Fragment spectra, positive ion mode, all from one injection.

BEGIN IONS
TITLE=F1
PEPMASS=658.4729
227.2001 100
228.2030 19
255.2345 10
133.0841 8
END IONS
[M+NH4]+ of C32H64O12; probably CCCCCCCCCCCC(=O)OCCOCCOCCOCCOCCOCCOCCOCCOCCOCCO or a near isomer. Likely class: Fatty Acyls. Observed at 7.5 min.
Peak formulas, by exact mass: 227.2001: C14H27O2+
Chance of each structure for C32H64O12 [M+NH4]+: CCCCCCCCCCCC(=O)OCCOCCOCCOCCOCCOCCOCCOCCOCCOCCO (74%); something else (26%)

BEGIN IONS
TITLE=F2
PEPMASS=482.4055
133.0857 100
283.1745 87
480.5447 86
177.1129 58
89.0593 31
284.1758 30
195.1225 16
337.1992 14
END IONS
Ion C25H56NO7+, likely [M+NH4]+ of C25H52O7; structure open. Observed at 8.1 min.
Peak formulas, by exact mass: 195.1225: C8H19O5+; 283.1745: C12H27O7+
Chance of each structure for C25H52O7 [M+NH4]+: CCCCCCCCCCCCCOCCOCCOCCOCCOCCOCCO (24%); CCCCCCCCCCCC(C)OCCOCCOCCOCCOCCOCCO (in silico) (8%); something else (68%)

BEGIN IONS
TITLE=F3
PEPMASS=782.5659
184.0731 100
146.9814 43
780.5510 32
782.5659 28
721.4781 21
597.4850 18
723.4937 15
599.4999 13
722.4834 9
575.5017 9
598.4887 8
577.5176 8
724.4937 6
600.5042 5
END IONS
Tentative composition C42H82NNaO8P+. Likely class: Glycerophospholipids. Observed at 10.4 min.
Peak formulas, by exact mass: 146.9814: C2H5NaO4P+; 723.4937: C39H73NaO8P+; 782.5659: C42H82NNaO8P+ precursor

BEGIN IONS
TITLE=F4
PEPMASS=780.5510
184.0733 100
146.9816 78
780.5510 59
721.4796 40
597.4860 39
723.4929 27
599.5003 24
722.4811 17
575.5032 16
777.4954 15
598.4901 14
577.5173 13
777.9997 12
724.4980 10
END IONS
Tentative composition C42H80NNaO8P+. Likely class: Glycerophospholipids. Observed at 10.5 min.
Peak formulas, by exact mass: 146.9816: C2H5NaO4P+; 721.4796: C39H71NaO8P+; 723.4929: C39H73NaO8P+; 780.5510: C42H80NNaO8P+ precursor

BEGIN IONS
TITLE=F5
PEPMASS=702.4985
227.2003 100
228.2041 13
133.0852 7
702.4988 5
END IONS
[M+NH4]+ of C34H68O13; probably CCCCCCCCCCCC(=O)OCCOCCOCCOCCOCCOCCOCCOCCOCCOCCOCCO or a near isomer. Likely class: Fatty Acyls. Observed at 7.5 min.
Peak formulas, by exact mass: 133.0852: C6H13O3+; 227.2003: C14H27O2+; 702.4988: C34H72NO13+ precursor
Chance of each structure for C34H68O13 [M+NH4]+: CCCCCCCCCCCC(=O)OCCOCCOCCOCCOCCOCCOCCOCCOCCOCCOCCO (76%); something else (24%)

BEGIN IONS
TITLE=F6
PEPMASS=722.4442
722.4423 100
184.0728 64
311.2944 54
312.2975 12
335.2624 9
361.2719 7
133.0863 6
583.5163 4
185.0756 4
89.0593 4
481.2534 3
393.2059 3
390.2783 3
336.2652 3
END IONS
Low-mass fragments fit 133.0863 C6H13O3+, 89.0593 C4H9O2+. Observed at 8.7 min.

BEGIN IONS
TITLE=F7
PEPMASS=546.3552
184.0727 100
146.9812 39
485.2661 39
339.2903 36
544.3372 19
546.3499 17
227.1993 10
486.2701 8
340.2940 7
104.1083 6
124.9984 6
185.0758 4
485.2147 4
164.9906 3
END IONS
Ion C28H53NO7P+, likely [M+H]+ of C28H52NO7P; structure open. Likely class: Glycerophospholipids. Observed at 7.1 min.
Peak formulas, by exact mass: 184.0727: C5H15NO4P+; 227.1993: C14H27O2+; 339.2903: C21H39O3+; 546.3499: C28H53NO7P+ precursor

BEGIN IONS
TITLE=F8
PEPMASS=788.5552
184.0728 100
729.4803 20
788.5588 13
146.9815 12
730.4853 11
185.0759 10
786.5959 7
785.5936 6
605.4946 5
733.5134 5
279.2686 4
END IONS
Tentative composition C44H80NNaO7P+. Likely class: Glycerophospholipids. Observed at 11.3 min.
Peak formulas, by exact mass: 146.9815: C2H5NaO4P+; 605.4946: C41H65O3+; 729.4803: C41H71NaO7P+; 730.4853: C41H72NaO7P+•; 788.5588: C44H80NNaO7P+ precursor

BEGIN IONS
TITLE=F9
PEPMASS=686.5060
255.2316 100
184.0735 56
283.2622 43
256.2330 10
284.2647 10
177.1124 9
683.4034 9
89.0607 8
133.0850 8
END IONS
Formula candidates: C34H72NO12+ (score 0.08, explains 71%). Observed at 8.2 min.

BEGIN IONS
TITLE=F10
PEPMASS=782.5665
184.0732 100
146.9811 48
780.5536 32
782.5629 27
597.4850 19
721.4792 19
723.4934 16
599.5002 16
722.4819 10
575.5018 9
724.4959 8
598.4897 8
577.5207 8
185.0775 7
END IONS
Tentative composition C42H82NNaO8P+. Likely class: Glycerophospholipids. Observed at 11.1 min.
Peak formulas, by exact mass: 146.9811: C2H5NaO4P+; 723.4934: C39H73NaO8P+; 782.5629: C42H82NNaO8P+ precursor

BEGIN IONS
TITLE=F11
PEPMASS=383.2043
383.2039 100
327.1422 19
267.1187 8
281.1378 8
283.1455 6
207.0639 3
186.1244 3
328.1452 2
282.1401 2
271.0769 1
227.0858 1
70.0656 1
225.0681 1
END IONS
Likely Tributyl citrate, CCCCOC(=O)CC(O)(CC(=O)OCCCC)C(=O)OCCCC (C18H32O7, [M+Na]+). Likely class: Carboxylic acids and derivatives. Observed at 7.5 min.
Peak formulas, by exact mass: 267.1187: C12H20NaO5+; 271.0769: C10H16NaO7+; 281.1378: C15H21O5+; 327.1422: C14H24NaO7+; 383.2039: C18H32NaO7+ precursor
Chance of each structure for C18H32O7 [M+Na]+: Tributyl citrate, CCCCOC(=O)CC(O)(CC(=O)OCCCC)C(=O)OCCCC (85%); tris(2-methylpropyl) 2-hydroxypropane-1,2,3-tricarboxylate, CC(C)COC(=O)CC(O)(CC(=O)OCC(C)C)C(=O)OCC(C)C (6%); something else (9%)

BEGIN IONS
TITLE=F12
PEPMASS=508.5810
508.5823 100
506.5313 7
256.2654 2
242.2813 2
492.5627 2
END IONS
The ion is C35H74N+. This scan alone may not settle the call. Observed at 10.6 min.

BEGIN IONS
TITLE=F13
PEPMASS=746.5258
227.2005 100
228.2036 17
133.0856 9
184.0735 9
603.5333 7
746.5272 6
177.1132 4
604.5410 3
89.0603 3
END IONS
[M+NH4]+ of C36H72O14; probably CCCCCCCCCCCC(=O)OCCOCCOCCOCCOCCOCCOCCOCCOCCOCCOCCOCCO or a near isomer. Likely class: Fatty Acyls. Observed at 7.5 min.
Peak formulas, by exact mass: 133.0856: C6H13O3+; 227.2005: C14H27O2+; 746.5272: C36H76NO14+ precursor
Chance of each structure for C36H72O14 [M+NH4]+: CCCCCCCCCCCC(=O)OCCOCCOCCOCCOCCOCCOCCOCCOCCOCCOCCOCCO (71%); something else (29%)

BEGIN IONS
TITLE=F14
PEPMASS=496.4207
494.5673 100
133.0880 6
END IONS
Ion C26H58NO7+, likely [M+NH4]+ of C26H54O7; structure open. Much of the strong signal is not assigned to this ion. Observed at 8.5 min.

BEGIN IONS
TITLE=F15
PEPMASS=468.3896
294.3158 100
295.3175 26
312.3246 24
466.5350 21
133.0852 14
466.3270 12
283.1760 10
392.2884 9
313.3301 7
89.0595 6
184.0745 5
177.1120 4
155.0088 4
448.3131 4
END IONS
Tentative composition C24H54NO7+. Much of the strong signal is not assigned to this ion. Observed at 7.8 min.

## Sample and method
Source given for the study: food metagenome
Acquired on: maXis
Run details: material: honey maple turkey; method: C18 RP-UHPLC, positive polarity, Bruker maXis Impact; extract: ethanol
Data set: GFOP - Food - Plate5 meat
